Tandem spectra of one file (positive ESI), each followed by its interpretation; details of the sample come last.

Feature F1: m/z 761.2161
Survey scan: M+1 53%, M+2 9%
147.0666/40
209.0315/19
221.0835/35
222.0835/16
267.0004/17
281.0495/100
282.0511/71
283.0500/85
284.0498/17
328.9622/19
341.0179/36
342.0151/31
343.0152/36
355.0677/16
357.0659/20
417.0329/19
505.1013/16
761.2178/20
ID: Small ions: 147.0666 C7H7N4+. Formula: undetermined. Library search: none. Elutes at 17.0 min. Collision energy 15.

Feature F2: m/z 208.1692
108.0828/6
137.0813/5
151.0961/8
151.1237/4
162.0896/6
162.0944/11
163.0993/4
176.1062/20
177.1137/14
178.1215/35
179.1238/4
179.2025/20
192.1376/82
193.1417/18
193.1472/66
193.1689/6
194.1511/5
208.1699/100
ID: Small ions: 151.1237 C9H15N2+, 137.0813 C5H13O4+. Formula: undetermined. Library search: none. Elutes at 16.6 min. Collision energy 15.

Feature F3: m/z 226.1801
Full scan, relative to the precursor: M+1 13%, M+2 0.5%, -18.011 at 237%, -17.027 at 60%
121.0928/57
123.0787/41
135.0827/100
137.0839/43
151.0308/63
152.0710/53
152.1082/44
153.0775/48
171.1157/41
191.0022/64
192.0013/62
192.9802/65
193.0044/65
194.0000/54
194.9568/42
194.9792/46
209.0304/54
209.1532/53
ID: Ion formula probably C13H24NO2+. A better scan would help confirm this. Much of the strong signal is not assigned to this ion. Elutes at 16.2 min. Collision energy 15.

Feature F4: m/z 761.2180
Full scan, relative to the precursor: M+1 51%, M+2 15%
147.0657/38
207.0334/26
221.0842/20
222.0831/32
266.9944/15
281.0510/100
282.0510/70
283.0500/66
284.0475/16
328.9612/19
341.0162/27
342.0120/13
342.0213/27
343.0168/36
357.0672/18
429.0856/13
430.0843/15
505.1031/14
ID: Small ions: 147.0657 C6H11O4+. Formula: undetermined. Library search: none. Elutes at 15.9 min. Collision energy 15.

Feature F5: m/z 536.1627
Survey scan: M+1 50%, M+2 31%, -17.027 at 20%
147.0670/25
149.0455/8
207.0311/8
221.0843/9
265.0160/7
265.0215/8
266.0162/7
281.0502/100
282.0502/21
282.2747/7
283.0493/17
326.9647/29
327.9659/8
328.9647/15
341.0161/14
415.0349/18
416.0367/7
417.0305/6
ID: Likely siloxane background ion. Elutes at 16.6 min. Collision energy 15.

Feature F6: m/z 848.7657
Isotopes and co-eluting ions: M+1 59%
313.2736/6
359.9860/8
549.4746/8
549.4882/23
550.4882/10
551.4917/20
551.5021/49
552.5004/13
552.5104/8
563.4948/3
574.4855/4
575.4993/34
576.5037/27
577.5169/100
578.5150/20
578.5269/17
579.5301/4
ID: The ion is C53H102NO6+. Elutes at 16.1 min. Collision energy 15.

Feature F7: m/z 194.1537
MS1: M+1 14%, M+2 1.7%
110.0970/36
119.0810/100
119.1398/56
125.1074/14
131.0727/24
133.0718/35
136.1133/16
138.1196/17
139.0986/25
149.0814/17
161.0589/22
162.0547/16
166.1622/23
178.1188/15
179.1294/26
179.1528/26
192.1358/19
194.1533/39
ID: Ion formula probably C12H20NO+. A better scan would help confirm this. Much of the strong signal is not assigned to this ion. Elutes at 16.1 min. Collision energy 15.

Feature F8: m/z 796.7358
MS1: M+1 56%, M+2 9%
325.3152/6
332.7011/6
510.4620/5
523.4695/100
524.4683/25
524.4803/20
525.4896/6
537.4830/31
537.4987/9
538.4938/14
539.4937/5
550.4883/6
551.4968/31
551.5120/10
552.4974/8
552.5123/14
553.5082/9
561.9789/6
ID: The ion is C49H98NO6+. A better scan would help confirm this. Elutes at 15.9 min. Collision energy 15.

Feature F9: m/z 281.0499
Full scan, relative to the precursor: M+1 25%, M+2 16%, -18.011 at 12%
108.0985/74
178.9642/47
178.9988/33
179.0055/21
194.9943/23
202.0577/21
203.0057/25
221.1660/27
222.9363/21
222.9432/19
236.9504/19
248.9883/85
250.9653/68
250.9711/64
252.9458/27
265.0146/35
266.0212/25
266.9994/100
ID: Ion formula probably C20H10P+. Possibly formed in the source. Much of the strong signal is not assigned to this ion. Elutes at 15.9 min. Collision energy 15.

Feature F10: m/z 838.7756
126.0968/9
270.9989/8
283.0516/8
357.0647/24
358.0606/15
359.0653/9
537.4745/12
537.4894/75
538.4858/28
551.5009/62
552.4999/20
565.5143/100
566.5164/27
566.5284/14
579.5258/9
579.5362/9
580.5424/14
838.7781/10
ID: Ion formula probably C52H102NO6+. What was isolated is the M+2 isotope of that ion. The spectrum may be mixed. Elutes at 16.1 min. Collision energy 15.

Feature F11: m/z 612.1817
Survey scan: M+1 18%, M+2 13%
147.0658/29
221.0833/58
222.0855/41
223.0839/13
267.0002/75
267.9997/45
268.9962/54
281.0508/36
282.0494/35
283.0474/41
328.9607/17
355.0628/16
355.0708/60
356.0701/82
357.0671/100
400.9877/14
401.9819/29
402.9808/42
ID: Small ions: 147.0658 C6H11O4+. Formula: undetermined. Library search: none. Elutes at 16.0 min. Collision energy 15.

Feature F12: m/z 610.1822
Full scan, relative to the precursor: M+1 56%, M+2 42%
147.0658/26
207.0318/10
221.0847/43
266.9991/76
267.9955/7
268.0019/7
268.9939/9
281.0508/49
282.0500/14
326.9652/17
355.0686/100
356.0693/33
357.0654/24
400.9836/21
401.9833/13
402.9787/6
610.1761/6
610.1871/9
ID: Small ions: 147.0658 C6H11O4+. Formula: undetermined. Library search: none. Elutes at 16.7 min. Collision energy 15.

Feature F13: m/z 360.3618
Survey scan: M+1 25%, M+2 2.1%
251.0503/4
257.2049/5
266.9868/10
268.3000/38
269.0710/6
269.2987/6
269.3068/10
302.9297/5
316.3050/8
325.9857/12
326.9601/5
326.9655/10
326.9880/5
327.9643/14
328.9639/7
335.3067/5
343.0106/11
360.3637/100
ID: Tentatively Cetalkonium, CCCCCCCCCCCCCCCC[N+](C)(C)Cc1ccccc1 or a related isomer (C25H46N, [M]+). Elutes at 16.8 min. Collision energy 15.

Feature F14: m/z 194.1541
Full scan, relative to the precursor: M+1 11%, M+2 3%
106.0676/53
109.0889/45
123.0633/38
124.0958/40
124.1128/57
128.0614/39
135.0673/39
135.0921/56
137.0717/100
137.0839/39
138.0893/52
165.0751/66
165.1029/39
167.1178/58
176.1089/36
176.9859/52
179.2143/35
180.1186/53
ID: Ion formula probably C12H20NO+. A better scan would help confirm this. Much of the strong signal is not assigned to this ion. Elutes at 17.2 min. Collision energy 15.

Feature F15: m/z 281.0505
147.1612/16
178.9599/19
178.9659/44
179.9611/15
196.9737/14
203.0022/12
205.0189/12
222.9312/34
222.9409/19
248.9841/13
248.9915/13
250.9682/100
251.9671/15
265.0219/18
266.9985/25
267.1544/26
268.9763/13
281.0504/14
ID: Formula: undetermined. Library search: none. Elutes at 17.0 min. Collision energy 15.

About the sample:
MS platform: Waters SYNAPT G2-S
